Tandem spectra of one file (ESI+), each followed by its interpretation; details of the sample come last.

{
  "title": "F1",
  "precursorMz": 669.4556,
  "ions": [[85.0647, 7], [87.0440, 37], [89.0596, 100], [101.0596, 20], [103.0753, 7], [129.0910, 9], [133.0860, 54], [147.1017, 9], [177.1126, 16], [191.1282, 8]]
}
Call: Low-mass fragments fit 147.1017 C7H15O3+, 129.0910 C7H13O2+, 103.0753 C5H11O2+, 101.0596 C5H9O2+, 89.0596 C4H9O2+, 87.0440 C4H7O2+, 85.0647 C5H9O+. Commonly read as 89.0596 (polyethylene glycol unit), though other structures fit. Tentative formulas, best first: C35H66NaO10+, score 0.30. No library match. RT 566 s.

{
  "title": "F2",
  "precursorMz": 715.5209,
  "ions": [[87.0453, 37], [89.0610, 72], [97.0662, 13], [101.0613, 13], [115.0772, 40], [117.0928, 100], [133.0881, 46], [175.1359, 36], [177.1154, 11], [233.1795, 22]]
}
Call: Ion formula probably C36H75O13+. Another ion of the same compound would help confirm this. Some main peaks are unassigned, so the spectrum may be mixed. RT 577 s.

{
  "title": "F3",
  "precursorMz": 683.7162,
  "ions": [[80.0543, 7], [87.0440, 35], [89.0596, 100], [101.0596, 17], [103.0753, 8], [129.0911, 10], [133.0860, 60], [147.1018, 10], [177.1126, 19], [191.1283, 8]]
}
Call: Low-mass fragments fit 147.1018 C7H15O3+, 129.0911 C7H13O2+, 103.0753 C5H11O2+, 101.0596 C5H9O2+, 89.0596 C4H9O2+, 87.0440 C4H7O2+. Commonly read as 89.0596 (polyethylene glycol unit), though other structures fit. No confident formula. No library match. RT 572 s.

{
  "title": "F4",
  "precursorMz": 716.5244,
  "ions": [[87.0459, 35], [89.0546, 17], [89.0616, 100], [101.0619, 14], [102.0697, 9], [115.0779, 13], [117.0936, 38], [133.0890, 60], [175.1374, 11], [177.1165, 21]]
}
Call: Ion formula probably C39H75NO8P+. A better scan would help confirm this. Some main peaks are unassigned, so the spectrum may be mixed. RT 576 s.

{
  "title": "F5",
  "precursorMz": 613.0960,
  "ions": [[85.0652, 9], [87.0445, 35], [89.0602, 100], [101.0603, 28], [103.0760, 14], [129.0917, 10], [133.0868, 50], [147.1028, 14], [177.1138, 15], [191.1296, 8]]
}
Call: Low-mass fragments fit 103.0760 C5H11O2+, 101.0603 C5H9O2+, 89.0602 C4H9O2+, 87.0445 C4H7O2+, 85.0652 C5H9O+. Commonly read as 89.0602 (polyethylene glycol unit), though other structures fit. No confident formula. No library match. RT 575 s.

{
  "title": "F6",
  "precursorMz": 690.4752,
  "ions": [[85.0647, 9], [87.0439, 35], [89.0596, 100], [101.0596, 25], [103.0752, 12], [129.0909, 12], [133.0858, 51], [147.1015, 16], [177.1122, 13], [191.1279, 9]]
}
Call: Low-mass fragments fit 147.1015 C7H15O3+, 129.0909 C7H13O2+, 103.0752 C5H11O2+, 101.0596 C5H9O2+, 89.0596 C4H9O2+, 87.0439 C4H7O2+, 85.0647 C5H9O+. Commonly read as 89.0596 (polyethylene glycol unit), though other structures fit. No confident formula. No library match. RT 573 s.

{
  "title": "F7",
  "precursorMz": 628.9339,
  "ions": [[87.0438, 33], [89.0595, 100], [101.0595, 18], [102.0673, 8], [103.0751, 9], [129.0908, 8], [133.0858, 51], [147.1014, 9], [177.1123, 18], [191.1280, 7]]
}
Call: Low-mass fragments fit 147.1014 C7H15O3+, 129.0908 C7H13O2+, 103.0751 C5H11O2+, 101.0595 C5H9O2+, 89.0595 C4H9O2+, 87.0438 C4H7O2+. Commonly read as 89.0595 (polyethylene glycol unit), though other structures fit. No confident formula. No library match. RT 578 s.

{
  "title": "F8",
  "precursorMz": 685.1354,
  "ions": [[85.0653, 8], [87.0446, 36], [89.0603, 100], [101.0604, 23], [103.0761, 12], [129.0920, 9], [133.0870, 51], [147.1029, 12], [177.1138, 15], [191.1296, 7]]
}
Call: Low-mass fragments fit 89.0603 C4H9O2+, 87.0446 C4H7O2+, 85.0653 C5H9O+. Commonly read as 89.0603 (polyethylene glycol unit), though other structures fit. No confident formula. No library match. RT 576 s.

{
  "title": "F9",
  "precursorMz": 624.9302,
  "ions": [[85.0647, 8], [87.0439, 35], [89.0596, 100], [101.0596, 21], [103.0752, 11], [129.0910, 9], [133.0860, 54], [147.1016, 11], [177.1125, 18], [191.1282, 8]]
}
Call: Low-mass fragments fit 147.1016 C7H15O3+, 129.0910 C7H13O2+, 103.0752 C5H11O2+, 101.0596 C5H9O2+, 89.0596 C4H9O2+, 87.0439 C4H7O2+, 85.0647 C5H9O+. Commonly read as 89.0596 (polyethylene glycol unit), though other structures fit. No confident formula. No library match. RT 573 s.

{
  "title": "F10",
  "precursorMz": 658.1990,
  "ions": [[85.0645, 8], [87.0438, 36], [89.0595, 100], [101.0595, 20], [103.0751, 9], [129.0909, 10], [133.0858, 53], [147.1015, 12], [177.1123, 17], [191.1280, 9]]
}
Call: Tentative formulas, best first: C28H36NO17+, score 0.90. If right, neutral C28H32O17, [M+NH4]+. Assuming C28H36NO17+: assigned ions: 191.1280 C9H19O4+, 177.1123 C8H17O4+, 147.1015 C7H15O3+, 129.0909 C7H13O2+, 103.0751 C5H11O2+, 101.0595 C5H9O2+, 89.0595 C4H9O2+, 87.0438 C4H7O2+, 85.0645 C5H9O+. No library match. RT 566 s.

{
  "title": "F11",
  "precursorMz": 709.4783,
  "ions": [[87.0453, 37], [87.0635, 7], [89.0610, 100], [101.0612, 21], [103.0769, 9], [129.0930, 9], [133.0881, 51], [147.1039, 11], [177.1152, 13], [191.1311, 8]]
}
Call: Ion formula probably C38H71NaO8P+. Another ion of the same compound would help confirm this. RT 563 s.

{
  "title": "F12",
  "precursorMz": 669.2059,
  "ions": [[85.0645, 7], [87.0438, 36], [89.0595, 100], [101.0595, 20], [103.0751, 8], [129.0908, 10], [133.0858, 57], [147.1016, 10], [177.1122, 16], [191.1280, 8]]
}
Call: Low-mass fragments fit 147.1016 C7H15O3+, 129.0908 C7H13O2+, 103.0751 C5H11O2+, 101.0595 C5H9O2+, 89.0595 C4H9O2+, 87.0438 C4H7O2+, 85.0645 C5H9O+. Commonly read as 89.0595 (polyethylene glycol unit), though other structures fit. Tentative formulas, best first: C30H37O17+, score 0.44. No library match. RT 565 s.

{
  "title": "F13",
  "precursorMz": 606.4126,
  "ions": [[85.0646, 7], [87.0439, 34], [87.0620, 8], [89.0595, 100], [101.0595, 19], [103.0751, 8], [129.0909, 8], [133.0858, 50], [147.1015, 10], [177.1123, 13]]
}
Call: Low-mass fragments fit 147.1015 C7H15O3+, 129.0909 C7H13O2+, 103.0751 C5H11O2+, 101.0595 C5H9O2+, 89.0595 C4H9O2+, 87.0439 C4H7O2+, 85.0646 C5H9O+. Commonly read as 89.0595 (polyethylene glycol unit), though other structures fit. Tentative formulas, best first: C31H61NO8P+, score 0.18. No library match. RT 565 s.

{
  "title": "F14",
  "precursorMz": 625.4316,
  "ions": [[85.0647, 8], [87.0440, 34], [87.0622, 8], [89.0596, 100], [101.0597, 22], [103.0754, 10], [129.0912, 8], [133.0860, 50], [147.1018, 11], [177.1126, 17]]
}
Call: Tentative formulas, best first: C35H61O9+, score 0.68. If right, neutral C35H60O9, [M+H]+. Assuming C35H61O9+: fragment formulas: 147.1018 C7H15O3+, 129.0912 C7H13O2+, 103.0754 C5H11O2+, 101.0597 C5H9O2+, 87.0440 C4H7O2+, 85.0647 C5H9O+. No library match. RT 573 s.

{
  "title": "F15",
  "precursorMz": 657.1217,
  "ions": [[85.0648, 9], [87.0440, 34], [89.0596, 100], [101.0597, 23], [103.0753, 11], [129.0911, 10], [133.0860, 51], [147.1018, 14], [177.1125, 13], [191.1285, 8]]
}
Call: Low-mass fragments fit 147.1018 C7H15O3+, 129.0911 C7H13O2+, 103.0753 C5H11O2+, 101.0597 C5H9O2+, 89.0596 C4H9O2+, 87.0440 C4H7O2+, 85.0648 C5H9O+. Commonly read as 89.0596 (polyethylene glycol unit), though other structures fit. Tentative formulas, best first: C32H26NaO14+, score 0.27. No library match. RT 568 s.

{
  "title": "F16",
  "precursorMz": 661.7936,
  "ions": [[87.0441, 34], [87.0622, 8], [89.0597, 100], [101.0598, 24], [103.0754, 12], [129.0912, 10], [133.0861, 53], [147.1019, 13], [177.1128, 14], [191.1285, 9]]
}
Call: Low-mass fragments fit 147.1019 C7H15O3+, 129.0912 C7H13O2+, 103.0754 C5H11O2+, 101.0598 C5H9O2+, 89.0597 C4H9O2+, 87.0441 C4H7O2+. Commonly read as 89.0597 (polyethylene glycol unit), though other structures fit. No confident formula. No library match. RT 577 s.

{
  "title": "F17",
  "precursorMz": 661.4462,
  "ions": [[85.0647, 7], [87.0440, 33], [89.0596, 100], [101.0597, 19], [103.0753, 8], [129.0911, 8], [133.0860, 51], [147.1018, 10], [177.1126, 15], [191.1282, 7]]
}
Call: Low-mass fragments fit 147.1018 C7H15O3+, 129.0911 C7H13O2+, 103.0753 C5H11O2+, 101.0597 C5H9O2+, 89.0596 C4H9O2+, 87.0440 C4H7O2+, 85.0647 C5H9O+. Commonly read as 89.0596 (polyethylene glycol unit), though other structures fit. No confident formula. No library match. RT 559 s.

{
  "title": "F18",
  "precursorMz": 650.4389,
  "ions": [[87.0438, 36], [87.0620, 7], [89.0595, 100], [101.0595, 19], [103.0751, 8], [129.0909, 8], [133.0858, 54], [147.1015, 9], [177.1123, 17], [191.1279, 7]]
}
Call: Low-mass fragments fit 147.1015 C7H15O3+, 129.0909 C7H13O2+, 103.0751 C5H11O2+, 101.0595 C5H9O2+, 89.0595 C4H9O2+, 87.0438 C4H7O2+. Commonly read as 89.0595 (polyethylene glycol unit), though other structures fit. Tentative formulas, best first: C33H65NO9P+, score 0.15. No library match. RT 560 s.

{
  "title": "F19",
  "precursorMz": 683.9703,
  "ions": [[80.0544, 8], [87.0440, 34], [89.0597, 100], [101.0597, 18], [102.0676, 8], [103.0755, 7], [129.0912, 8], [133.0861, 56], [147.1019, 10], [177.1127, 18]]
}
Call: Low-mass fragments fit 147.1019 C7H15O3+, 129.0912 C7H13O2+, 103.0755 C5H11O2+, 101.0597 C5H9O2+, 89.0597 C4H9O2+, 87.0440 C4H7O2+. Commonly read as 89.0597 (polyethylene glycol unit), though other structures fit. No confident formula. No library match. RT 571 s.

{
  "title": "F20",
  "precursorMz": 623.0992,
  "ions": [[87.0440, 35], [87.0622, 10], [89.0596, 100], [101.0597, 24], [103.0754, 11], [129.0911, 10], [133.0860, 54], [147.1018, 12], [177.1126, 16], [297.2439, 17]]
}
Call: Low-mass fragments fit 147.1018 C7H15O3+, 129.0911 C7H13O2+, 103.0754 C5H11O2+, 101.0597 C5H9O2+, 89.0596 C4H9O2+, 87.0440 C4H7O2+. Commonly read as 89.0596 (polyethylene glycol unit), though other structures fit. No confident formula. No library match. RT 561 s.

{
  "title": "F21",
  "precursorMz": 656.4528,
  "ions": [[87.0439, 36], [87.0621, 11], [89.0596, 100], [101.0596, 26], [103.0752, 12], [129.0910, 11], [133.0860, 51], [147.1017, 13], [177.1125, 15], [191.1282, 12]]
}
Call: Ion formula probably C39H62NO7+. Estimated probability 0.56. RT 568 s.
Peak assignments: m/z 191.1282 C9H19O4+; m/z 147.1017 C7H15O3+; m/z 129.0910 C7H13O2+; m/z 103.0752 C5H11O2+; m/z 101.0596 C5H9O2+; m/z 87.0439 C4H7O2+

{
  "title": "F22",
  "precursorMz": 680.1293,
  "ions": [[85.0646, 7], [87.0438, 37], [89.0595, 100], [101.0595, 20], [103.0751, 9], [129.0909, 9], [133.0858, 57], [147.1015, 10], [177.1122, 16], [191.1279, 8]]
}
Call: Tentative formulas, best first: C29H30NO16S+, score 0.89. Assuming C29H30NO16S+: peaks explained: 191.1279 C9H19O4+, 177.1122 C8H17O4+, 147.1015 C7H15O3+, 129.0909 C7H13O2+, 103.0751 C5H11O2+, 101.0595 C5H9O2+, 89.0595 C4H9O2+, 87.0438 C4H7O2+, 85.0646 C5H9O+. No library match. RT 565 s.

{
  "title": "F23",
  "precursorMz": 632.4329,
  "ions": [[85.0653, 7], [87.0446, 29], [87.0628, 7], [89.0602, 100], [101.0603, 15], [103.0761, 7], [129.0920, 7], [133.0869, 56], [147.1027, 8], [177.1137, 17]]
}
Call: Low-mass fragments fit 101.0603 C5H9O2+, 89.0602 C4H9O2+, 87.0446 C4H7O2+, 85.0653 C5H9O+. Commonly read as 89.0602 (polyethylene glycol unit), though other structures fit. No confident formula. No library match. RT 560 s.

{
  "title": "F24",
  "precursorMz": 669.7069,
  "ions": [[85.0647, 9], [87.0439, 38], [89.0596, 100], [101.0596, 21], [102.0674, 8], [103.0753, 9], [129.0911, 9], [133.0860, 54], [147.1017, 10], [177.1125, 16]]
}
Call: Low-mass fragments fit 147.1017 C7H15O3+, 129.0911 C7H13O2+, 103.0753 C5H11O2+, 101.0596 C5H9O2+, 89.0596 C4H9O2+, 87.0439 C4H7O2+, 85.0647 C5H9O+. Commonly read as 89.0596 (polyethylene glycol unit), though other structures fit. No confident formula. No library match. RT 567 s.

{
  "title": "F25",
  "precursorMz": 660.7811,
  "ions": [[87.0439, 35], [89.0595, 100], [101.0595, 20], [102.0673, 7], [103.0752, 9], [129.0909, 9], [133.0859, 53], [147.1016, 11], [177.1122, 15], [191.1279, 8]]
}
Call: Low-mass fragments fit 147.1016 C7H15O3+, 129.0909 C7H13O2+, 103.0752 C5H11O2+, 101.0595 C5H9O2+, 89.0595 C4H9O2+, 87.0439 C4H7O2+. Commonly read as 89.0595 (polyethylene glycol unit), though other structures fit. No confident formula. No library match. RT 559 s.

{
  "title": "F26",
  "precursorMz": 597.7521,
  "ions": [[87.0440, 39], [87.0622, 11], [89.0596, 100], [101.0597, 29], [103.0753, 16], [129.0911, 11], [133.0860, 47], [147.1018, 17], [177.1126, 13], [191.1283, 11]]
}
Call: Low-mass fragments fit 147.1018 C7H15O3+, 129.0911 C7H13O2+, 103.0753 C5H11O2+, 101.0597 C5H9O2+, 89.0596 C4H9O2+, 87.0440 C4H7O2+. Commonly read as 89.0596 (polyethylene glycol unit), though other structures fit. No confident formula. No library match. RT 575 s.

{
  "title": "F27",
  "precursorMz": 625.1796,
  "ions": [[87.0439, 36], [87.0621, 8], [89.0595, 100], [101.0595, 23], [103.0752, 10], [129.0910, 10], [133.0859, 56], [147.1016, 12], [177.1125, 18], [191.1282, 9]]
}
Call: Low-mass fragments fit 147.1016 C7H15O3+, 129.0910 C7H13O2+, 103.0752 C5H11O2+, 101.0595 C5H9O2+, 89.0595 C4H9O2+, 87.0439 C4H7O2+. Commonly read as 89.0595 (polyethylene glycol unit), though other structures fit. Tentative formulas, best first: C28H33O16+, score 0.46. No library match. RT 573 s.

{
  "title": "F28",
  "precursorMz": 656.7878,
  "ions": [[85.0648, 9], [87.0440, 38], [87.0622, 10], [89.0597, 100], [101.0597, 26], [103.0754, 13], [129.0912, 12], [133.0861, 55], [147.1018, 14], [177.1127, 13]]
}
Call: Low-mass fragments fit 147.1018 C7H15O3+, 129.0912 C7H13O2+, 103.0754 C5H11O2+, 101.0597 C5H9O2+, 89.0597 C4H9O2+, 87.0440 C4H7O2+, 85.0648 C5H9O+. Commonly read as 89.0597 (polyethylene glycol unit), though other structures fit. No confident formula. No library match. RT 566 s.

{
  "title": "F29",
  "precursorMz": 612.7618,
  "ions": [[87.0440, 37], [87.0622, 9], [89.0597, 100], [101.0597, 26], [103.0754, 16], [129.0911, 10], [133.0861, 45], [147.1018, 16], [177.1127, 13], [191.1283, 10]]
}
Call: Low-mass fragments fit 147.1018 C7H15O3+, 129.0911 C7H13O2+, 103.0754 C5H11O2+, 101.0597 C5H9O2+, 89.0597 C4H9O2+, 87.0440 C4H7O2+. Commonly read as 89.0597 (polyethylene glycol unit), though other structures fit. No confident formula. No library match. RT 572 s.

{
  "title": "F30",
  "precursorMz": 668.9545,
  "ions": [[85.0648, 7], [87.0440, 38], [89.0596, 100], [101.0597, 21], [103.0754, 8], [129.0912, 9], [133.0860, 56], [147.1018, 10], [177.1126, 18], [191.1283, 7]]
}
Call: Low-mass fragments fit 147.1018 C7H15O3+, 129.0912 C7H13O2+, 103.0754 C5H11O2+, 101.0597 C5H9O2+, 89.0596 C4H9O2+, 87.0440 C4H7O2+, 85.0648 C5H9O+. Commonly read as 89.0596 (polyethylene glycol unit), though other structures fit. No confident formula. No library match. RT 566 s.

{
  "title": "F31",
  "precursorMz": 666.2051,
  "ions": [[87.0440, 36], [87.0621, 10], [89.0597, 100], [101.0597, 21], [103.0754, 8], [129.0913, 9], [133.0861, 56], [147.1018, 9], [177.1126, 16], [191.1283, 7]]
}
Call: Tentative formulas, best first: C30H36NO16+, score 0.66. If right, neutral C30H32O16, [M+NH4]+. Assuming C30H36NO16+: assigned ions: 191.1283 C9H19O4+, 177.1126 C8H17O4+, 147.1018 C7H15O3+, 129.0913 C7H13O2+, 103.0754 C5H11O2+, 101.0597 C5H9O2+, 89.0597 C4H9O2+, 87.0440 C4H7O2+. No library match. RT 560 s.

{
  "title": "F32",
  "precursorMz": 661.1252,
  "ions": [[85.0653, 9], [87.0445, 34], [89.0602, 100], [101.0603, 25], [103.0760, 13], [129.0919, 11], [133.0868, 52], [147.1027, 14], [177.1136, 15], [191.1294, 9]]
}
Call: Low-mass fragments fit 103.0760 C5H11O2+, 101.0603 C5H9O2+, 89.0602 C4H9O2+, 87.0445 C4H7O2+, 85.0653 C5H9O+. Commonly read as 89.0602 (polyethylene glycol unit), though other structures fit. No confident formula. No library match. RT 576 s.

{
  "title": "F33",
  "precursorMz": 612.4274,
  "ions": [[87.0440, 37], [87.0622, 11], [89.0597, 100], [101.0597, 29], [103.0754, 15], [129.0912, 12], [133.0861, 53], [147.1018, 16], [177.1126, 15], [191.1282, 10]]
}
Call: Low-mass fragments fit 147.1018 C7H15O3+, 129.0912 C7H13O2+, 103.0754 C5H11O2+, 101.0597 C5H9O2+, 89.0597 C4H9O2+, 87.0440 C4H7O2+. Commonly read as 89.0597 (polyethylene glycol unit), though other structures fit. No confident formula. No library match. RT 573 s.

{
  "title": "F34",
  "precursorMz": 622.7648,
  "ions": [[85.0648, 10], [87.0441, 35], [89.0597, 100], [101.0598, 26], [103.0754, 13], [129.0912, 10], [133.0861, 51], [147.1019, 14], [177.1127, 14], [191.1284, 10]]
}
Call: Low-mass fragments fit 147.1019 C7H15O3+, 129.0912 C7H13O2+, 103.0754 C5H11O2+, 101.0598 C5H9O2+, 89.0597 C4H9O2+, 87.0441 C4H7O2+, 85.0648 C5H9O+. Commonly read as 89.0597 (polyethylene glycol unit), though other structures fit. No confident formula. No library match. RT 560 s.

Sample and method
Sample origin: Escherichia coli
MS platform: Orbitrap ID-X
Preparation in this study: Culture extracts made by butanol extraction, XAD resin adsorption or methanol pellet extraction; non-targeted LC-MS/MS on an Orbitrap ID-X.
Extract: XAD resin
Medium: M20
Method: Orbitrap ID-X LC-MS/MS
Project: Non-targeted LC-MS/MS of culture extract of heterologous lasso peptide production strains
Tags: Lasso Peptides, Heterologous Production, Natural Products
Accession: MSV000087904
